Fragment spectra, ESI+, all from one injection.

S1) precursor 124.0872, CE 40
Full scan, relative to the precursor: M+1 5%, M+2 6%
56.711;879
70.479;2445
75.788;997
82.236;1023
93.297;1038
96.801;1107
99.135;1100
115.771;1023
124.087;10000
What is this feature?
Composition C6H10N3+; not identified further. A better scan would help confirm this. Elutes at 614 s.

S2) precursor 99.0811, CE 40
53.040;389
55.055;10000 = C4H7+
71.061;896
81.070;714 = C6H9+
Best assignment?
Ion C6H11O+, likely [M+H]+ of C6H10O; structure open. Confidence 0.73. The spectrum may be mixed. Elutes at 611 s.
Structure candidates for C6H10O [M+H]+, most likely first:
Mesityl oxide, CC(=O)C=C(C)C (41%)
2-Methyl-2-pentenal, CCC=C(C)C=O (5%)
4-Methyl-2-pentenal, CC(C)C=CC=O (3%)
not listed (51%)

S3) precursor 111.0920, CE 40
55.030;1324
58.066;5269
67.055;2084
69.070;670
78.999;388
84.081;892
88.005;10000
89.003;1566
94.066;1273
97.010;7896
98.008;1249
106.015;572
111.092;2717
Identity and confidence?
Best ion formula, uncertain: C6H11N2+. Some main peaks are unassigned, so the spectrum may be mixed. The spectrum may be mixed. Elutes at 587 s.

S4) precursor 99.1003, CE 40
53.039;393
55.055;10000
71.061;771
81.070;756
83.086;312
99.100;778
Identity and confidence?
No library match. Formula: undetermined. The spectrum may be mixed. Elutes at 610 s.

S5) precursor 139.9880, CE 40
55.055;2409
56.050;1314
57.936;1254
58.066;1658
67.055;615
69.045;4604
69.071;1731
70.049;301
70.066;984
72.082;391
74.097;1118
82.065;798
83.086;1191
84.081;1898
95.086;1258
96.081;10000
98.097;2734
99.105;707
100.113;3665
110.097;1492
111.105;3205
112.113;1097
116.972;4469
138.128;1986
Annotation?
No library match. Formula: undetermined. The spectrum may be mixed. Elutes at 584 s.

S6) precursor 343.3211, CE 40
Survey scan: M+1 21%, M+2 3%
55.055;5239 = C4H7+
57.034;5210 = C3H5O+
57.071;5439 = C4H9+
62.061;969
67.055;713 = C5H7+
69.071;10000 = C5H9+
71.086;3362 = C5H11+
75.045;5020 = C3H7O2+
81.071;1020 = C6H9+
83.086;7798 = C6H11+
85.102;1722 = C6H13+
87.045;414 = C4H7O2+
89.060;1582
93.055;3552 = C3H9O3+
95.086;1110 = C7H11+
97.102;8735 = C7H13+
111.117;4846 = C8H15+
125.133;1422 = C9H17+
133.086;603
139.003;425
157.013;596
184.074;1361
264.268;580
327.201;645
What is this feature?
Likely the lipid MG O-18:1 (C21H42O3, [M+H]+). Confidence 0.76. Elutes at 603 s.

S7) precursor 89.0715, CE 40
72.045;10000 = C3H6NO+
72.081;770
89.072;1016 = C3H9N2O+ (precursor)
Identity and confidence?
Ion C3H9N2O+, likely [M+H]+ of C3H8N2O; structure open. Confidence 0.85. The spectrum may be mixed. Elutes at 591 s.
Structure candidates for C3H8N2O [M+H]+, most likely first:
1,1-Dimethylurea, CN(C)C(N)=O (7%)
alaninamide, CC(N)C(N)=O (4%)
beta-alaninamide, NCCC(N)=O (3%)
not listed (86%)

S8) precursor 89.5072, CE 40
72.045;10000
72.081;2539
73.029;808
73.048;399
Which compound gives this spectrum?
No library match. Formula: undetermined. The spectrum may be mixed. Elutes at 582 s.

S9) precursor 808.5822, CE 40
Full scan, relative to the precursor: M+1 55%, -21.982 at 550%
57.071;1436 = C4H9+
67.055;2563 = C5H7+
69.071;817 = C5H9+
71.074;1770
71.086;1014 = C5H11+
79.055;694 = C6H7+
81.070;2546 = C6H9+
83.086;579 = C6H11+
85.102;544 = C6H13+
86.097;8179 = C5H12N+
91.055;387
93.070;605 = C7H9+
95.086;2190 = C7H11+
97.102;366
107.086;304
109.101;802 = C8H13+
123.117;307
125.000;463
146.982;10000 = C2H5NaO4P+
184.073;1180
603.533;690 = C37H72NaO4+
625.516;4617
626.521;430
749.506;3826
750.511;439
808.582;3928 = C44H84NNaO8P+ (precursor)
Which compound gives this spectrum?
Ion C44H84NNaO8P+, likely [M+Na]+ of C44H84NO8P; structure open. Class: Glycerophospholipids. Confidence 0.75. Elutes at 581 s.

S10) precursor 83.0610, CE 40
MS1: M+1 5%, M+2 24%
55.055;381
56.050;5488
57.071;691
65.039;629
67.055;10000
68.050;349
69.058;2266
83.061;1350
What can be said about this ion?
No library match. Formula: undetermined. Neutral losses: HCN to 56.050. Small ions: 56.050 C3H6N+. Elutes at 614 s.

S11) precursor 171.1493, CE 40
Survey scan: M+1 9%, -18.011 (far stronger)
55.055;3271 = C4H7+
57.071;307
58.066;994 = C3H8N+
67.055;253
69.071;720 = C5H9+
72.045;8325 = C3H6NO+
83.086;2849 = C6H11+
89.072;7280 = C3H9N2O+
100.112;6841 = C6H14N+
117.103;691 = C5H13N2O+
126.091;2225 = C7H12NO+
171.149;10000 = C9H19N2O+ (precursor)
Identity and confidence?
Ion C9H19N2O+, likely [M+H]+ of C9H18N2O; structure open. Confidence 0.90. Elutes at 588 s.

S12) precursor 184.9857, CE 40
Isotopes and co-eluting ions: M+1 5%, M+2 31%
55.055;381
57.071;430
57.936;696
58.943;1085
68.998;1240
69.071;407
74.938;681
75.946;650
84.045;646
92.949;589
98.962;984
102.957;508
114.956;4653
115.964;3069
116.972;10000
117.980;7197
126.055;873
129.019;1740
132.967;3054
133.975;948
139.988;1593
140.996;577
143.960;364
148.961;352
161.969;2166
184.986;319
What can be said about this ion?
Likely inorganic or metal-containing ion. Confidence 0.80. Elutes at 583 s.

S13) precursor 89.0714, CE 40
72.045;10000 = C3H6NO+
72.081;809
89.072;999 = C3H9N2O+ (precursor)
What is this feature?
Ion C3H9N2O+, likely [M+H]+ of C3H8N2O; structure open. Confidence 0.85. Elutes at 613 s.
Structure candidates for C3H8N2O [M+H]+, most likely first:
1,1-Dimethylurea, CN(C)C(N)=O (7%)
alaninamide, CC(N)C(N)=O (4%)
beta-alaninamide, NCCC(N)=O (3%)
not listed (86%)

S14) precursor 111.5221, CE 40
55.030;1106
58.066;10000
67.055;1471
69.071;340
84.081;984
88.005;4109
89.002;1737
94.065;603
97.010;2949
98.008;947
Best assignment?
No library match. Formula: undetermined. The spectrum may be mixed. Elutes at 599 s.

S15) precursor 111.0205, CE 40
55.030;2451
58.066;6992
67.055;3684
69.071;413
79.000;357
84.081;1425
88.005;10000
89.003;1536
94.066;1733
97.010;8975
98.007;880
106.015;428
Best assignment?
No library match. Formula: undetermined. Small ions: 55.030 C2H3N2+. Elutes at 596 s.

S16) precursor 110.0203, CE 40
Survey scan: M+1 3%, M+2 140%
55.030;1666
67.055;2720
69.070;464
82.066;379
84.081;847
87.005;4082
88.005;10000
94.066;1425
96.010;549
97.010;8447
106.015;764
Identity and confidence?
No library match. Formula: undetermined. Elutes at 585 s.

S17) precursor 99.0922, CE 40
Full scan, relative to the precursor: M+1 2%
53.039;392
55.055;10000 = C4H7+
71.061;859 = C3H7N2+
79.055;354
81.070;1494
83.086;346
99.092;1433 = C5H11N2+ (precursor)
What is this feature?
Best ion formula, uncertain: C5H11N2+. Confidence 0.66. Elutes at 584 s.

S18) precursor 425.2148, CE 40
67.055;521 = C5H7+
69.071;640 = C5H9+
81.071;1021 = C6H9+
93.070;706 = C7H9+
95.086;1344 = C7H11+
105.070;631 = C8H9+
107.086;1254 = C8H11+
109.102;923 = C8H13+
119.086;1345 = C9H11+
121.101;1060 = C9H13+
131.086;494 = C10H11+
133.101;812 = C10H13+
135.117;853 = C10H15+
145.102;690 = C11H13+
147.117;699 = C11H15+
149.132;699 = C11H17+
159.117;905 = C12H15+
161.132;717 = C12H17+
163.148;667 = C12H19+
173.133;491 = C13H17+
175.148;764 = C13H19+
177.164;660 = C13H21+
187.148;519 = C14H19+
201.164;1160 = C15H21+
215.180;531 = C16H23+
365.194;1320 = C18H30NaO6+
407.330;1735
425.215;10000 = C20H34NaO8+ (precursor)
Which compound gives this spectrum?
Ion C20H34NaO8+, likely [M+Na]+ of C20H34O8; structure open. A better scan would help confirm this. Confidence 0.75. The spectrum may be mixed. Elutes at 613 s.

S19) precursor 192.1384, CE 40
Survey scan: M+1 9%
58.066;2375 = C3H8N+
105.070;6426 = C8H9+
106.074;358
133.065;10000 = C9H9O+
134.068;391
146.060;568
175.148;413
192.138;9585 = C12H18NO+ (precursor)
Best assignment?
Tentatively (4-acetylphenyl)methyl-trimethylazanium, CC(=O)c1ccc(C[N+](C)(C)C)cc1 or a related isomer (C12H18NO, [M]+). Confidence 0.52. Elutes at 577 s.
Structure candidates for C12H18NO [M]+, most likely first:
(4-acetylphenyl)methyl-trimethylazanium, CC(=O)c1ccc(C[N+](C)(C)C)cc1 (43%)
not listed (57%)

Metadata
Species: Mus musculus
MS platform: ABI Sciex 5600 TripleTOF
Sample: treatment: ovariectomy plus saline injection; material: Feces; sample source: feces; chromatography: Reversed phase; ACQUITY UPLC BEH C18 (100 x 2.1mm,1.7um)
Dataset: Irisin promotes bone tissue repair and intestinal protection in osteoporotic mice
